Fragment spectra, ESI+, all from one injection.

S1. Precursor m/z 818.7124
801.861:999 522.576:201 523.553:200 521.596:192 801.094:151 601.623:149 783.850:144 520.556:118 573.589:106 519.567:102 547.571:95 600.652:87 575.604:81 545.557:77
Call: Best ion formula, uncertain: C51H94NO6+. What was isolated is the M+2 isotope of that ion. RT = 1580 s

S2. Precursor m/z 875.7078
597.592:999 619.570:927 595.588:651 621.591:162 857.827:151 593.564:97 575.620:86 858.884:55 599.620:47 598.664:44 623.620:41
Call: Composition C55H96NaO6+; not identified further. A better scan would help confirm this. RT = 1623 s

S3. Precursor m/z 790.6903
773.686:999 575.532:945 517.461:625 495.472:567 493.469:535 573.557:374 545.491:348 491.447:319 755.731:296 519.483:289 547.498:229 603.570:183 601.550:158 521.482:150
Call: Composition C49H92NO6+; not identified further. Class: Glycerolipids. A better scan would help confirm this. RT = 1578 s.
Fragment ions: 773.686 = C49H91NO5+•; 603.570 = C40H75O3+; 573.557 = C39H73O2+; 547.498 = C35H65NO3+•; 545.491 = C36H65O3+; 517.461 = C34H61O3+; 491.447 = C32H59O3+

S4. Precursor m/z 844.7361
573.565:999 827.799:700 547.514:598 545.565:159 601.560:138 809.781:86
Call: Best ion formula, uncertain: C53H98NO6+. A better scan would help confirm this. RT = 1604 s

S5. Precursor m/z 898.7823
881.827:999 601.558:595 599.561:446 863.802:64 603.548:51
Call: Composition C57H104NO6+; not identified further. A better scan would help confirm this. RT = 1641 s

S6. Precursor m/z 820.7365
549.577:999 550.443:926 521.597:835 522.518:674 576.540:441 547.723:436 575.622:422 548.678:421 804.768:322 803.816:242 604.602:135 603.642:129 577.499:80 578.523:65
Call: Best ion formula, uncertain: C51H98NO6+. RT = 1630 s

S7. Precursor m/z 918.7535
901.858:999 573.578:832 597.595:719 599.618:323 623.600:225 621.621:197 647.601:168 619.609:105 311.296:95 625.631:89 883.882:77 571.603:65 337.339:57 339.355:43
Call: Best ion formula, uncertain: C59H100NO6+. RT = 1589 s

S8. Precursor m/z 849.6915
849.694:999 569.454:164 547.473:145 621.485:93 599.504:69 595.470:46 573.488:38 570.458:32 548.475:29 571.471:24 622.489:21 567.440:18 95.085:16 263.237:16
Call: Best ion formula, uncertain: C53H94NaO6+. RT = 1610 s.
Fragment ions: 849.694 = precursor; 621.485 = C39H66NaO4+; 599.504 = C39H67O4+; 573.488 = C37H65O4+; 547.473 = C35H63O4+; 263.237 = C18H31O+; 95.085 = C7H11+

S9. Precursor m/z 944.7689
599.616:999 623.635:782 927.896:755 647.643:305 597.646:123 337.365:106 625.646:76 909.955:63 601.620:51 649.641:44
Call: Composition C61H102NO6+; not identified further. A better scan would help confirm this. RT = 1593 s

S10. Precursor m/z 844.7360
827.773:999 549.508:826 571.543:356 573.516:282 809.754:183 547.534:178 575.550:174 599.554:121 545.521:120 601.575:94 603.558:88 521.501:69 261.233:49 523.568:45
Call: Best ion formula, uncertain: C53H98NO6+. RT = 1622 s

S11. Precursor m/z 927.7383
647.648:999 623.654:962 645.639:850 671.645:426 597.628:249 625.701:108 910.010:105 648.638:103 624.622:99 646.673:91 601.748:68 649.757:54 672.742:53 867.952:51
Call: Composition C59H100NaO6+; not identified further. A better scan would help confirm this. RT = 1634 s

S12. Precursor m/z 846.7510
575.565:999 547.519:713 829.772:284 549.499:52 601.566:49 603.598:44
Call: Composition C53H100NO6+; not identified further. Class: Glycerolipids. A better scan would help confirm this. RT = 1631 s

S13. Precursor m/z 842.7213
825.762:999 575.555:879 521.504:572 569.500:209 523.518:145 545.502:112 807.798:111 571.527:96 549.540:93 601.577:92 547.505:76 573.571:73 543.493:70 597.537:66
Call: Best ion formula, uncertain: C53H96NO6+. RT = 1600 s

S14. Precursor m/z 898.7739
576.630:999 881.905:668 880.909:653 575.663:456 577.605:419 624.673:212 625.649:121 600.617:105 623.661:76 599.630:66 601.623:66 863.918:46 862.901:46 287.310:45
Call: Best ion formula, uncertain: C57H102NO6+. What was isolated is the M+2 isotope of that ion. RT = 1632 s

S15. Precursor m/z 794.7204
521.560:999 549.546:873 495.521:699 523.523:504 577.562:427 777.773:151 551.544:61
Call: Composition C49H96NO6+; not identified further. A better scan would help confirm this. RT = 1631 s

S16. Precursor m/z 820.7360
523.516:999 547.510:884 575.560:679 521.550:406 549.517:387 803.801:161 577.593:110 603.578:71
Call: Composition C51H98NO6+; not identified further. Class: Glycerolipids. A better scan would help confirm this. RT = 1637 s.
Fragment ions: 577.593 = C39H77O2+; 547.510 = C36H67O3+

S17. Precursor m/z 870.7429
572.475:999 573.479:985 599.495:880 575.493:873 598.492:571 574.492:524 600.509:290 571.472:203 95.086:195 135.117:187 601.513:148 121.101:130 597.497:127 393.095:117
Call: Best ion formula, uncertain: C55H98NO6+. What was isolated is the M+2 isotope of that ion. RT = 1585 s

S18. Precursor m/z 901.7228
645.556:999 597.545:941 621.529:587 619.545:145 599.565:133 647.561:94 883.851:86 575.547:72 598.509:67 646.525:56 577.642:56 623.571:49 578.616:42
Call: Ion C57H98NaO6+, likely [M+Na]+ of C57H98O6; structure open. A better scan would help confirm this. RT = 1634 s.
Fragment ions: 645.556 = C43H74NaO2+; 623.571 = C41H76NaO2+; 619.545 = C43H71O2+; 597.545 = C37H73O5+

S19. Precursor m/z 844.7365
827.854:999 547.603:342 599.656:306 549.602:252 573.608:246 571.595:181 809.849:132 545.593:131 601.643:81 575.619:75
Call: Best ion formula, uncertain: C53H98NO6+. RT = 1613 s

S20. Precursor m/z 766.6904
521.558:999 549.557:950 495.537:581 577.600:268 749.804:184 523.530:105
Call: Best ion formula, uncertain: C47H92NO6+. A better scan would help confirm this. RT = 1596 s

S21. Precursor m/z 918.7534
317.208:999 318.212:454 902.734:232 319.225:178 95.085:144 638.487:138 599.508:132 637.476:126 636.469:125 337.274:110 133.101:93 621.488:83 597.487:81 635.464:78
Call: Composition C59H100NO6+; not identified further. RT = 1579 s

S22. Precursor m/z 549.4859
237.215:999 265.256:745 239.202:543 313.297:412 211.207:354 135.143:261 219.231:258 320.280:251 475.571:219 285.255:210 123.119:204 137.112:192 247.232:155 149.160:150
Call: Composition C35H65O4+; not identified further. A better scan would help confirm this. RT = 1638 s

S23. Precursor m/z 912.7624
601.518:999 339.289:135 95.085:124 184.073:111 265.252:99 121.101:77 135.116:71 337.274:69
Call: Best ion formula, uncertain: C57H102NO7+. RT = 1586 s.
Fragment ions: 601.518 = C39H69O4+; 339.289 = C21H39O3+; 337.274 = C21H37O3+; 265.252 = C18H33O+; 184.073 = C9H12O4+•; 135.116 = C10H15+; 121.101 = C9H13+; 95.085 = C7H11+

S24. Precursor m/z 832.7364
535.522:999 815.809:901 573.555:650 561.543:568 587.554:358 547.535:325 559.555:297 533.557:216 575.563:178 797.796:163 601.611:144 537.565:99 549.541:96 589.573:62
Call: Best ion formula, uncertain: C52H98NO6+. RT = 1623 s

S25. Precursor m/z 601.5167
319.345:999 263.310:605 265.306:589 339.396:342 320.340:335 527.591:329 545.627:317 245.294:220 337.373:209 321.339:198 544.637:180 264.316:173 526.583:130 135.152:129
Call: Best ion formula, uncertain: C39H69O4+. A better scan would help confirm this. RT = 1640 s

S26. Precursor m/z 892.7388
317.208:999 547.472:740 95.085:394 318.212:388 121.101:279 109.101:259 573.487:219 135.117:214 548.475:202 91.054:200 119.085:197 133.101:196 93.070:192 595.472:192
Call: Composition C57H98NO6+; not identified further. Class: Glycerolipids. RT = 1584 s.
Fragment ions: 595.472 = C39H63O4+; 573.487 = C37H65O4+; 547.472 = C35H63O4+; 135.117 = C10H15+; 133.101 = C10H13+; 121.101 = C9H13+; 119.085 = C9H11+; 109.101 = C8H13+; 95.085 = C7H11+; 93.070 = C7H9+; 91.054 = C7H7+

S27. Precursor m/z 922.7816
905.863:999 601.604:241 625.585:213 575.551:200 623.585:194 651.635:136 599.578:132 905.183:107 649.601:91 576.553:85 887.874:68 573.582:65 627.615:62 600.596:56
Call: Best ion formula, uncertain: C59H104NO6+. RT = 1627 s

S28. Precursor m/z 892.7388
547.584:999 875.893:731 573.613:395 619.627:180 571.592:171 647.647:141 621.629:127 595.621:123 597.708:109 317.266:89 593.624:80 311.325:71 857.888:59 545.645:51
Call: Best ion formula, uncertain: C57H98NO6+. A better scan would help confirm this. RT = 1585 s

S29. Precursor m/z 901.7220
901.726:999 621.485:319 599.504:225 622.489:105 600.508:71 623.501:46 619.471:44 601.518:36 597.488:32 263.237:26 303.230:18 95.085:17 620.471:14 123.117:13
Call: Best ion formula, uncertain: C57H98NaO6+. RT = 1615 s.
Fragment ions: 901.726 = precursor; 599.504 = C39H67O4+; 597.488 = C39H65O4+; 303.230 = C18H32NaO2+; 263.237 = C18H31O+; 123.117 = C9H15+; 95.085 = C7H11+

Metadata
Mass spectrometer: LTQ Velos ETD
Method: LC-MS/MS lipidomics positive mode
Run type: pooled QC
Dataset: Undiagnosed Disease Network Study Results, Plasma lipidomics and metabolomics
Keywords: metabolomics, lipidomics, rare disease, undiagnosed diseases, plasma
